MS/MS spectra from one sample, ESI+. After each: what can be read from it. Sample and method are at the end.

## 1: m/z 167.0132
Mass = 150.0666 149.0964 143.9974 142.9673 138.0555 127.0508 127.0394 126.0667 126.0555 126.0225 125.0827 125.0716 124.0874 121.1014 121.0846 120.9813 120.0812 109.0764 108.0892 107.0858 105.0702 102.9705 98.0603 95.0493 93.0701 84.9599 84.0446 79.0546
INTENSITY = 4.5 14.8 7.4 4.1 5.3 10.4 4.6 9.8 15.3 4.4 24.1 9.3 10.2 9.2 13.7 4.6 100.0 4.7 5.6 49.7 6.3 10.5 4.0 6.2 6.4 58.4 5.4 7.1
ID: Likely calcium adduct ion: CaC5H7N2O2+. This scan alone may not settle the call. Estimated probability 0.84. Retention time: 294 s.

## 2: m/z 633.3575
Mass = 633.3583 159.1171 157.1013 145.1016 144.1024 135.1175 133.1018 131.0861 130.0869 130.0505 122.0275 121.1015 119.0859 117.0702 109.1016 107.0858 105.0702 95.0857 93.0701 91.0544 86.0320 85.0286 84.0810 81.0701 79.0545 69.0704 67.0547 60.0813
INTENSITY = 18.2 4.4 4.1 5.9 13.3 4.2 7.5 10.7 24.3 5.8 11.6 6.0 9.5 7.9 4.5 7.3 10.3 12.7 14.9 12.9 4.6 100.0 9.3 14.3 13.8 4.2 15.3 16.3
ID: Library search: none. Formula candidates: C34H53N2O7S+ (score 0.29, explains 100%). Small ions: 145.1016 C11H13+, 144.1024 C7H14NO2+, 133.1018 C10H13+, 131.0861 C10H11+, 130.0869 C6H12NO2+, 130.0505 C5H8NO3+, 121.1015 C9H13+, 119.0859 C9H11+, 117.0702 C9H9+, 107.0858 C8H11+, 105.0702 C8H9+, 95.0857 C7H11+, 93.0701 C7H9+, 91.0544 C7H7+, 85.0286 C4H5O2+, 84.0810 C5H10N+, 81.0701 C6H9+, 79.0545 C6H7+, 67.0547 C5H7+, 60.0813 C3H10N+. Often a marker: 85.0286 (the acylcarnitine marker); isomers are possible. Retention time: 293 s.

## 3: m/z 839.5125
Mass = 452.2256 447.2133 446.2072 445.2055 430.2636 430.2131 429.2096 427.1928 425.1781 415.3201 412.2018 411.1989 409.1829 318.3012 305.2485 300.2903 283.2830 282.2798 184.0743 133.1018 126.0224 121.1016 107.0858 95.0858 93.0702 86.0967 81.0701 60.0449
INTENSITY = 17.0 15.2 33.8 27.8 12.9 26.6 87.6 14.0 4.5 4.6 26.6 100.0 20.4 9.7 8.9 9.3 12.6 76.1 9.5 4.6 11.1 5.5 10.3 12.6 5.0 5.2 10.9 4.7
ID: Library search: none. Formula: undetermined. Small ions: 121.1016 C9H13+, 107.0858 C8H11+, 95.0858 C7H11+, 86.0967 C5H12N+, 81.0701 C6H9+. Retention time: 298 s.

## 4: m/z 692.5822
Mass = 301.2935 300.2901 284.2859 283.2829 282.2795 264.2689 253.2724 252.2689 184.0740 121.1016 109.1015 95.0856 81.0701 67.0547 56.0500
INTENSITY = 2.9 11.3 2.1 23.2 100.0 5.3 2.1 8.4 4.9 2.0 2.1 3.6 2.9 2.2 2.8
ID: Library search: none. Formula candidates: C42H78NO6+ (score 0.62, explains 80%). If right, neutral C42H74O6, [M+NH4]+. Assuming C42H78NO6+: peaks explained: 300.2901 C18H38NO2+, 282.2795 C18H36NO+, 264.2689 C18H34N+, 252.2689 C17H34N+. Retention time: 300 s.

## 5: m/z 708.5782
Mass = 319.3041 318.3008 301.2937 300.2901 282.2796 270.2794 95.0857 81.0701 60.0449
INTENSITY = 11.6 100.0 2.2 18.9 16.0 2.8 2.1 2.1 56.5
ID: Ion formula probably C42H78NO7+. Estimated probability 0.62. Retention time: 293 s.
Peaks: 318.3008 C18H40NO3+; 300.2901 C18H38NO2+; 282.2796 C18H36NO+; 60.0449 C2H6NO+
Possible structures for C42H77NO7 [M+H]+ (probability): CCCCCCCCCCCCCCC(O)C(O)C(CO)NC(=O)CCC(C)C1CCC2C3C(O)CC4CC(O)CCC4(C)C3CC(O)C12C (in silico) (11%); CCCCCCCCCCCCCCC(O)C(O)C(CO)NC(=O)CCC(C)C1CCC2C3C(O)C(O)C4CC(O)CCC4(C)C3CCC12C (in silico) (5%); something else (84%)

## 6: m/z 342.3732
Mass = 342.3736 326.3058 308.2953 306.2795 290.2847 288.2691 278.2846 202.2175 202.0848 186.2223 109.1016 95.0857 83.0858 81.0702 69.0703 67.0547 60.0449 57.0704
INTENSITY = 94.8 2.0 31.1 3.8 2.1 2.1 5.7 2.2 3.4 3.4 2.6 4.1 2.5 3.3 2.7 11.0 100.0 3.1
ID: Likely formula C22H48NO ([M]+, ion C22H48NO+). Estimated probability 0.80. Retention time: 294 s.
Peaks: 342.3736 C22H48NO+ precursor; 95.0857 C7H11+; 67.0547 C5H7+; 60.0449 C2H6NO+
Possible structures for C22H48NO [M]+ (probability): CCCCCCCCCC[N+](C)(C)CCCCCCCCCCO (in silico) (19%); something else (81%)

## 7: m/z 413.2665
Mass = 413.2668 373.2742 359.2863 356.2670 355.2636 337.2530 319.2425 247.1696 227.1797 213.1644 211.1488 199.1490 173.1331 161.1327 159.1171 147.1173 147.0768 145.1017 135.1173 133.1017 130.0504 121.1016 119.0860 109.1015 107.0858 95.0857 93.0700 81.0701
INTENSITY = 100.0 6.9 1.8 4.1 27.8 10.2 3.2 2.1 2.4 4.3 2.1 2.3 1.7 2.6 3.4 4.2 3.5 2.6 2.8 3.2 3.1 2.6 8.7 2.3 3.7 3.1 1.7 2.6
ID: Likely formula C24H38O4 ([M+Na]+, ion C24H38NaO4+). Class: Steroids and steroid derivatives. Estimated probability 0.96. Retention time: 297 s.
Peaks: 413.2668 C24H38NaO4+ precursor; 355.2636 C24H35O2+; 337.2530 C24H33O+; 319.2425 C24H31+; 247.1696 C16H23O2+; 227.1797 C17H23+; 213.1644 C16H21+; 211.1488 C16H19+; 199.1490 C15H19+; 173.1331 C13H17+; 161.1327 C12H17+; 159.1171 C12H15+; 147.1173 C11H15+; 145.1017 C11H13+; 135.1173 C10H15+; 133.1017 C10H13+; 121.1016 C9H13+; 119.0860 C9H11+; 109.1015 C8H13+; 107.0858 C8H11+; 95.0857 C7H11+; 93.0700 C7H9+; 81.0701 C6H9+
Possible structures for C24H38O4 [M+Na]+ (probability): Apocholic acid, CC(CCC(=O)O)C1CCC2=C3CCC4CC(O)CCC4(C)C3CC(O)C21C (21%); 3a,7k-chenodeoxy-cholic-acid, CC(CCC(=O)O)C1CCC2C3C(=O)CC4CC(O)CCC4(C)C3CCC12C (19%); 6beta-Hydroxy-3-oxo-5beta-cholan-24-oic Acid, CC(CCC(=O)O)C1CCC2C3CC(O)C4CC(=O)CCC4(C)C3CCC12C (6%); 3beta-Hydroxy-11-oxo-5beta-cholan-24-oic Acid, CC(CCC(=O)O)C1CCC2C3CCC4CC(O)CCC4(C)C3C(=O)CC12C (6%); something else (48%)

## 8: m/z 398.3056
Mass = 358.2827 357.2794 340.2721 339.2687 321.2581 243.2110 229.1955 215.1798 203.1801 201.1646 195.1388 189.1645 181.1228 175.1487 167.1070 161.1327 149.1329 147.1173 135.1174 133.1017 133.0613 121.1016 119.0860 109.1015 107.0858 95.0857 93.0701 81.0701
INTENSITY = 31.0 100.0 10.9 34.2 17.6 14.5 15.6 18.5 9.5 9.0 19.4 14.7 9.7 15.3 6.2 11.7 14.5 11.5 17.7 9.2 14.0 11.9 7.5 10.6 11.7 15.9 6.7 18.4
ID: Ion formula probably C26H40NO2+. Estimated probability 0.65. Retention time: 298 s.
Peaks: 357.2794 C24H37O2+; 339.2687 C24H35O+; 321.2581 C24H33+; 243.2110 C18H27+; 229.1955 C17H25+; 215.1798 C16H23+; 203.1801 C15H23+; 201.1646 C15H21+; 195.1388 C12H19O2+; 189.1645 C14H21+; 181.1228 C11H17O2+; 175.1487 C13H19+; 167.1070 C10H15O2+; 161.1327 C12H17+; 149.1329 C11H17+; 147.1173 C11H15+; 135.1174 C10H15+; 133.1017 C10H13+; 121.1016 C9H13+; 119.0860 C9H11+; 109.1015 C8H13+; 107.0858 C8H11+; 95.0857 C7H11+; 93.0701 C7H9+; 81.0701 C6H9+
Possible structures for C26H43NO4 [M+H-2H2O]+ (probability): CC(=O)NC1CC2CC(O)CCC2(C)C2CCC3(C)C(C(C)CCC(=O)O)CCC3C12 (10%); CC(=O)NC1CCC2(C)C(C1)CC(O)C1C2CCC2(C)C(C(C)CCC(=O)O)CCC12 (in silico) (7%); something else (83%)

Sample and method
Organism or sample type: Mus musculus
Acquired on: Q-Exactive
Preparation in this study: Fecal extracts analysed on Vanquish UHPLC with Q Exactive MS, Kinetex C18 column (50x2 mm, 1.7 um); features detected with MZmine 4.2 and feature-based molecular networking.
Sample: material: feces; genotype: Apoe knockout
Title: ApoEKO IHC mousegut
MassIVE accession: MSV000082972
